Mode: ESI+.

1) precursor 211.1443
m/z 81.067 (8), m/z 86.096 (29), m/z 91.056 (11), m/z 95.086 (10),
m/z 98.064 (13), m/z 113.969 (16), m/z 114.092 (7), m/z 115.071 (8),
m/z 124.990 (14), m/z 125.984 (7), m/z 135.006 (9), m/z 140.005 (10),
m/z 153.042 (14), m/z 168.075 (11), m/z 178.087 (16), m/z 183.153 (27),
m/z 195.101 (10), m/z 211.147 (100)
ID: Low-mass fragments fit 114.092 C6H12NO+, 95.086 C7H11+, 86.096 C5H12N+. tR 5.2 min.

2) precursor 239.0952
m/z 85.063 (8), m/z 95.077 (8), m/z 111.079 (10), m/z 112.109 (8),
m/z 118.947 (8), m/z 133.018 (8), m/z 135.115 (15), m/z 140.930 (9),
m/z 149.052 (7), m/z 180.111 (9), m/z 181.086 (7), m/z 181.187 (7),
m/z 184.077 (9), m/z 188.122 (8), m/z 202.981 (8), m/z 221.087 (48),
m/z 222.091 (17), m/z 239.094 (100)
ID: Reads as siloxane background ion. A better scan would help confirm this. (p = 0.93). tR 5.2 min.

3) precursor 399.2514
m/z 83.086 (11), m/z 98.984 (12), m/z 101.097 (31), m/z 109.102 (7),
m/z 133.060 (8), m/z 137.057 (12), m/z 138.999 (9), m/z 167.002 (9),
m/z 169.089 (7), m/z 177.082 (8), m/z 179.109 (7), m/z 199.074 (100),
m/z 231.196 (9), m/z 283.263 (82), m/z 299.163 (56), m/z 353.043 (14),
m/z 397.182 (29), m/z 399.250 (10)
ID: Tentatively Tri(butoxyethyl)phosphate, CCCCOCCOP(=O)(OCCOCCCC)OCCOCCCC (C18H39O7P, [M+H]+). Class: Organic phosphoric acids and derivatives. (p = 0.57). tR 5.2 min.
Candidates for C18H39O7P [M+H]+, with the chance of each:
Tri(butoxyethyl)phosphate, CCCCOCCOP(=O)(OCCOCCCC)OCCOCCCC: 0.63
tris[1-(2-methylpropoxy)ethyl] phosphate, CC(C)COC(C)OP(=O)(OC(C)OCC(C)C)OC(C)OCC(C)C: 0.11
tris[2-(2-methylpropoxy)ethyl] phosphate, CC(C)COCCOP(=O)(OCCOCC(C)C)OCCOCC(C)C: 0.04
not listed: 0.22
Annotated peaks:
m/z 83.086 C6H11+
m/z 98.984 H4O4P+
m/z 109.102 C8H13+
m/z 199.074 C6H16O5P+
m/z 231.196 C13H27O3+
m/z 299.163 C12H28O6P+
m/z 399.250 precursor

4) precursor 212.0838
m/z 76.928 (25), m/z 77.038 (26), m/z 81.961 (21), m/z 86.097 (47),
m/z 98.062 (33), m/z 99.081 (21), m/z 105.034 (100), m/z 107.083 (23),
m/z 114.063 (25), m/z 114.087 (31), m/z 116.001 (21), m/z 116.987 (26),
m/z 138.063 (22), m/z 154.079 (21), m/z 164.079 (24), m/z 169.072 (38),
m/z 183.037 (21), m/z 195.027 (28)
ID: Low-mass fragments fit 99.081 C6H11O+, 86.097 C5H12N+, 77.038 C6H5+. tR 5.2 min.

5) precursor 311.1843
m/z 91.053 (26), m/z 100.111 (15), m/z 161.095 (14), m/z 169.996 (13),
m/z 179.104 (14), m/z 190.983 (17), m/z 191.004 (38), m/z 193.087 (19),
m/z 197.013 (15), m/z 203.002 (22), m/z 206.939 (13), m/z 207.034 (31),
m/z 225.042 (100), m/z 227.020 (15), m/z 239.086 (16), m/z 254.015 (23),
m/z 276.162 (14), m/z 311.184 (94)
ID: No confident match or formula. tR 5.3 min.

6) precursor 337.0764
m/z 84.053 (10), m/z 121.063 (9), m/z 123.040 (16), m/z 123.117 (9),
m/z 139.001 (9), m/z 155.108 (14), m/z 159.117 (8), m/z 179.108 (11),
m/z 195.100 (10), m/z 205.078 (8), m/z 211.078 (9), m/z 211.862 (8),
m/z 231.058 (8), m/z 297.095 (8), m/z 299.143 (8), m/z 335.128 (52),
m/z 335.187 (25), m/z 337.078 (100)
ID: Low-mass fragments fit 159.117 C12H15+, 123.117 C9H15+. tR 5.3 min.

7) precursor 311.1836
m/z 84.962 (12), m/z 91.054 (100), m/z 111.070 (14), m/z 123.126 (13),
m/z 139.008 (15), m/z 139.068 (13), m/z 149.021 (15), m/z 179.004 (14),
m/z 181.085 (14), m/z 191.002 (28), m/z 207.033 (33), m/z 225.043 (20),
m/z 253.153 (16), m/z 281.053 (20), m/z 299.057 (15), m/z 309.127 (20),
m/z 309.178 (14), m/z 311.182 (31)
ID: Low-mass fragments fit 91.054 C7H7+. tR 5.3 min.

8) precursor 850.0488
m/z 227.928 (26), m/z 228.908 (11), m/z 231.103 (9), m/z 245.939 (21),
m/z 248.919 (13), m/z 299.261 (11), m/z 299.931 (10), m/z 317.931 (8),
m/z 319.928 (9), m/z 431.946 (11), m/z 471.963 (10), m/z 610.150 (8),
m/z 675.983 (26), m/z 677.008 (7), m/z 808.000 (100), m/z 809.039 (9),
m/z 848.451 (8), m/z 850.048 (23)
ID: Losses from the precursor: C3H6 to 808.000. tR 5.3 min.

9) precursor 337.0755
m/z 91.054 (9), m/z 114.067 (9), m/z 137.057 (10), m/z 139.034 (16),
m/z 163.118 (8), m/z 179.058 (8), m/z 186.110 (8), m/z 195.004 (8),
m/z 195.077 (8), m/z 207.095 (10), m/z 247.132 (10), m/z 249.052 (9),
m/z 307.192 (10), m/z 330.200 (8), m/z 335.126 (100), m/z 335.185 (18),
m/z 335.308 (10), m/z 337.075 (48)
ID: Low-mass fragments fit 91.054 C7H7+. tR 5.3 min.

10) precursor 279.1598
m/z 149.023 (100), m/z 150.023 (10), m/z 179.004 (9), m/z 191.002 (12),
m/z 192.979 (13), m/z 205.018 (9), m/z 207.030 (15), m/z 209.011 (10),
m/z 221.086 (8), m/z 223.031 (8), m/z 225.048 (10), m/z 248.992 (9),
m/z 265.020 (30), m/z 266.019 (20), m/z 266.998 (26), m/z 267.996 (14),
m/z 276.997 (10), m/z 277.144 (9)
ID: Ion formula C16H23O4+; adduct and structure open. Much of the strong signal is not assigned to this ion. tR 5.4 min.

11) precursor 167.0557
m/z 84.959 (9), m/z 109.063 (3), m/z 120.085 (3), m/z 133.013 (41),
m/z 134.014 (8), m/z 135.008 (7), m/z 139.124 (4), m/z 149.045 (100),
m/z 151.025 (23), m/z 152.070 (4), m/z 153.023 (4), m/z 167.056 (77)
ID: Ion formula probably C5H11O6+. This ion alone may not settle the call. (p = 0.90). tR 5.4 min.
Annotated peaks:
m/z 133.013 C4H5O5+ loss of CH6O
m/z 149.045 C5H9O5+ loss of H2O
m/z 151.025 C4H7O6+ loss of CH4
m/z 167.056 precursor

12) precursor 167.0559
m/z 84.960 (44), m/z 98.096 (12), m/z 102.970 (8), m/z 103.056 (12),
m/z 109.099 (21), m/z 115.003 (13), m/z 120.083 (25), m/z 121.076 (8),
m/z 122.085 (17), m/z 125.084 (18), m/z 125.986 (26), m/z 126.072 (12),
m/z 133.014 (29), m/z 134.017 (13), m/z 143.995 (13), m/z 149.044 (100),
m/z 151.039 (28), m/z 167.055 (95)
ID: Reads as siloxane background ion. A better scan would help confirm this. (p = 0.93). tR 5.4 min.

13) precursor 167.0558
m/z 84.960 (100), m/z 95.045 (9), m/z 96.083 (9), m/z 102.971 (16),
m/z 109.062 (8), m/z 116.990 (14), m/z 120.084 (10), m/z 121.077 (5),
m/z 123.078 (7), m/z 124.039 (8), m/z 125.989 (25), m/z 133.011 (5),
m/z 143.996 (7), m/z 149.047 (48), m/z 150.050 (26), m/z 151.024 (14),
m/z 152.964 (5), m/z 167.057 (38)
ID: Reads as siloxane background ion. A better scan would help confirm this. (p = 0.93). tR 5.5 min.

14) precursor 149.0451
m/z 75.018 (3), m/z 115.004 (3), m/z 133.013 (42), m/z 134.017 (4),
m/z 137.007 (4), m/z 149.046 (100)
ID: C5H9O5+; most likely C5H8O5 as [M+H]+. No structure assigned. (p = 0.76). tR 5.5 min.
Annotated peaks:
m/z 133.013 C4H5O5+ loss of CH4
m/z 149.046 precursor

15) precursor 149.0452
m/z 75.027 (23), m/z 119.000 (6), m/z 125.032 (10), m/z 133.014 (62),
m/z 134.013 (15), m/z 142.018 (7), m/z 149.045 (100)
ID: Ion formula C5H9O5+; adduct and structure open. A better scan would help confirm this. tR 5.5 min.

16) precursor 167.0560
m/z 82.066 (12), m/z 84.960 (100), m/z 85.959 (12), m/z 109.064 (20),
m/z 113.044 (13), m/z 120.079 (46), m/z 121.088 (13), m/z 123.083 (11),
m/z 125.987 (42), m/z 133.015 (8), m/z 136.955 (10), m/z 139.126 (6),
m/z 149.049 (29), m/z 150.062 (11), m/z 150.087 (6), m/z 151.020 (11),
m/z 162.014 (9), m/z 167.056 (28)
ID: Reads as siloxane background ion. A better scan would help confirm this. (p = 0.93). tR 5.5 min.

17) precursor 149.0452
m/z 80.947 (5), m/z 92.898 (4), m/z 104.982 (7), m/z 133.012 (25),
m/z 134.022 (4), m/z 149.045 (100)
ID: Ion formula probably C6H13S2+. tR 5.5 min.

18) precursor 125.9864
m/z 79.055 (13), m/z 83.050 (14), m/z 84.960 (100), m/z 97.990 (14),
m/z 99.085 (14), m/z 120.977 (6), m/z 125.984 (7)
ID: Losses from the precursor: CO to 97.990. tR 5.6 min.

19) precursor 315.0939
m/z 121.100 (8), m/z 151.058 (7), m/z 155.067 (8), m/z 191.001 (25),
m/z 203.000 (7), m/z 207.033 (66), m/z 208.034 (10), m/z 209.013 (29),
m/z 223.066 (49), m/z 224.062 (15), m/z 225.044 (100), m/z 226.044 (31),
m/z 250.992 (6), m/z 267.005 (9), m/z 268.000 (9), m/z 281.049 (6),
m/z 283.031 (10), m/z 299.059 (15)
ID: Reads as siloxane background ion. (p = 0.95). tR 5.6 min.

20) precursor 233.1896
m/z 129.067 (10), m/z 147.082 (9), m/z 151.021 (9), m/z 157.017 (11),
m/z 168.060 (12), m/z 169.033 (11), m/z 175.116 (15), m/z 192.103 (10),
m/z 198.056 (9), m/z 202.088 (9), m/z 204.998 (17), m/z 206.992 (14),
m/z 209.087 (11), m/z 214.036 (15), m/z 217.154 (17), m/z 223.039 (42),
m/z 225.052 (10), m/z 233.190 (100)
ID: No confident match or formula. tR 5.6 min.

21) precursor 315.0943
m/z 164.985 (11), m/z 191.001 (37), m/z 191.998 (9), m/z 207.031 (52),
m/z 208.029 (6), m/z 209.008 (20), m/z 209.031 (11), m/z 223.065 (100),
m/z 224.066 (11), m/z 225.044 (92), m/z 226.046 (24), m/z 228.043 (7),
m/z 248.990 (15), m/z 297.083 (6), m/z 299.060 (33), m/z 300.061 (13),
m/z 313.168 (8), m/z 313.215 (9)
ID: Reads as siloxane background ion. (p = 0.95). tR 5.6 min.

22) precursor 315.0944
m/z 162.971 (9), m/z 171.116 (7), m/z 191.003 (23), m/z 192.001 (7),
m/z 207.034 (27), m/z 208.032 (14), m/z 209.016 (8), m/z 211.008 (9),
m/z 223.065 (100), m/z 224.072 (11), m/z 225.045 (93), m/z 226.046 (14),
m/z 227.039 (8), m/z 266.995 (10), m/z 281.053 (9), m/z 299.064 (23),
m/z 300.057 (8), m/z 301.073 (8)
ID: Reads as siloxane background ion. A better scan would help confirm this. (p = 0.93). tR 5.6 min.

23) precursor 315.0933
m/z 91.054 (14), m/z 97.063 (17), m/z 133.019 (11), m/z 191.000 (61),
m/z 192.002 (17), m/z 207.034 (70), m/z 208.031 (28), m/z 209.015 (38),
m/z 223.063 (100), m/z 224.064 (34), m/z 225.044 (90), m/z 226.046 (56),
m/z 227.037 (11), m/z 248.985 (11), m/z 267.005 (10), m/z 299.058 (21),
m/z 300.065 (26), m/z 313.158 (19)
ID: Reads as siloxane background ion. (p = 0.95). tR 5.7 min.

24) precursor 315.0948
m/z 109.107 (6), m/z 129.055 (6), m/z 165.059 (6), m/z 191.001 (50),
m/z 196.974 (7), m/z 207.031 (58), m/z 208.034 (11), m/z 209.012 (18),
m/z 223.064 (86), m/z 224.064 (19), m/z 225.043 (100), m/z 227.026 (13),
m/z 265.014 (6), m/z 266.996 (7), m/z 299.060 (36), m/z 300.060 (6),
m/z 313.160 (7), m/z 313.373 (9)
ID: Reads as siloxane background ion. (p = 0.95). tR 5.7 min.

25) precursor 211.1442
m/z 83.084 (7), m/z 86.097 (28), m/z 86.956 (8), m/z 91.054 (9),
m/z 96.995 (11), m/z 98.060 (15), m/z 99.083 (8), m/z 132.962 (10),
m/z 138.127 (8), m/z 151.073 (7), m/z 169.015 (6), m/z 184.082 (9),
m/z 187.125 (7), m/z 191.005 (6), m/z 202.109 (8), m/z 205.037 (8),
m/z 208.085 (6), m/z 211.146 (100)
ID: C11H19N2O2+; most likely C11H18N2O2 as [M+H]+. No structure assigned. tR 5.7 min.

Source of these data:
Species: Eggerthella lenta
Mass spectrometer: maXis
Preparation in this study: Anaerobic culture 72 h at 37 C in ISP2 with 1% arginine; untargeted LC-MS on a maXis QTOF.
Run details: method: maXis; strain: 14A; medium: ISP2 with 1% arginine; time: 72 h; setting: anaerobic, 37 C
Dataset: UCSF E lenta cultures of 30 isolates
